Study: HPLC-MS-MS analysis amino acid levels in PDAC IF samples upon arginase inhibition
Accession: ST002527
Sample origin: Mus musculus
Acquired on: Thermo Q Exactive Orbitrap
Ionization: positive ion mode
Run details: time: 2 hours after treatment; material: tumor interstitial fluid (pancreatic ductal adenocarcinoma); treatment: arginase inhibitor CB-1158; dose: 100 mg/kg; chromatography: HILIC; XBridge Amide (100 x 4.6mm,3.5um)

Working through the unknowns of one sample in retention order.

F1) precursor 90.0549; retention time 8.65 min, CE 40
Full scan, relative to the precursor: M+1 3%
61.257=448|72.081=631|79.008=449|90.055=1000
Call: Tentative composition C3H8NO2+. May be an in-source fragment. Some main peaks are unassigned, so the spectrum may be mixed.

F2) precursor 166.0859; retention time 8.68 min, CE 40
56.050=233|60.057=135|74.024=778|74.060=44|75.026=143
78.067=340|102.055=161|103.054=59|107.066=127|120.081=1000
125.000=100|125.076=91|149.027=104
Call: [M+H]+ of C9H11NO2, probably Phenylalanine, NC(Cc1ccccc1)C(=O)O. Likely class: Carboxylic acids and derivatives. (p = 0.83) The spectrum may be mixed.
Assigned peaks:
- 120.081 C8H10N+ phenylalanine immonium
- 103.054 C8H7+ loss of CH5NO2
- 102.055 C4H8NO2+ loss of C5H4
- 74.060 C3H8NO+ loss of C6H4O
- 74.024 C2H4NO2+ loss of C7H8
- 56.050 C3H6N+
Chance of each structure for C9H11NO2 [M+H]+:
- Phenylalanine, NC(Cc1ccccc1)C(=O)O (0.83)
- 2-amino-2-cyclohepta-2,4,6-trien-1-ylacetic acid, NC(C(=O)O)C1C=CC=CC=C1 (0.03)
- something else (0.14)

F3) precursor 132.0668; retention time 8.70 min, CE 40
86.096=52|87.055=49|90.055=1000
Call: Small ions: 90.055 C3H8NO2+. Formula: undetermined. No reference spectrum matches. The spectrum may be mixed.

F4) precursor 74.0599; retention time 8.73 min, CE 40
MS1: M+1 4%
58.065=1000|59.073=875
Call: Composition C3H8NO+; not identified further.

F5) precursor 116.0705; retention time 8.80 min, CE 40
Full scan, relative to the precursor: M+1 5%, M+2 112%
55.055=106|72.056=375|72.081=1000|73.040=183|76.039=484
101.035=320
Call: Ion C5H10NO2+, likely [M+H]+ of C5H9NO2; structure open. (p = 0.84).
Assigned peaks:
- 76.039 C2H6NO2+ loss of C3H4
- 72.081 C4H10N+ loss of CO2
- 55.055 C4H7+ loss of CH3NO2
Chance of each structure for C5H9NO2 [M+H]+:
- 4,4-dimethyl-1,3-oxazolidin-2-one, CC1(C)COC(=O)N1 (0.06)
- 5,5-dimethyl-1,3-oxazolidin-2-one, CC1(C)CNC(=O)O1 (0.05)
- something else (0.89)

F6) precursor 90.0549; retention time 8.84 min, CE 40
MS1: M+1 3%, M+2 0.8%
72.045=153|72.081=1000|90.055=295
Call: Composition C3H8NO2+; not identified further.

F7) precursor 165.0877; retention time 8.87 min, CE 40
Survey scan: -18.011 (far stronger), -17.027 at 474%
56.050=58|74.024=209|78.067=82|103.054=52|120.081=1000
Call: Mass differences fit C3H9NO2 to 74.024. Small ions: 74.024 C2H4NO2+, 56.050 C3H6N+. Formula: undetermined. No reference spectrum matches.

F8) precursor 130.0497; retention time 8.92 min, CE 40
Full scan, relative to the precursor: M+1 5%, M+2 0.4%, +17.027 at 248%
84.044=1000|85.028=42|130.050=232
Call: Composition C5H8NO3+; not identified further. (p = 1.00).
Assigned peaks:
- 130.050 C5H8NO3+ (precursor)
- 85.028 C4H5O2+ loss of CH3NO
- 84.044 C4H6NO+ loss of CH2O2
Chance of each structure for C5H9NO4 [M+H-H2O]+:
- glutamic acid, NC(CCC(=O)O)C(=O)O (0.30)
- something else (0.70)
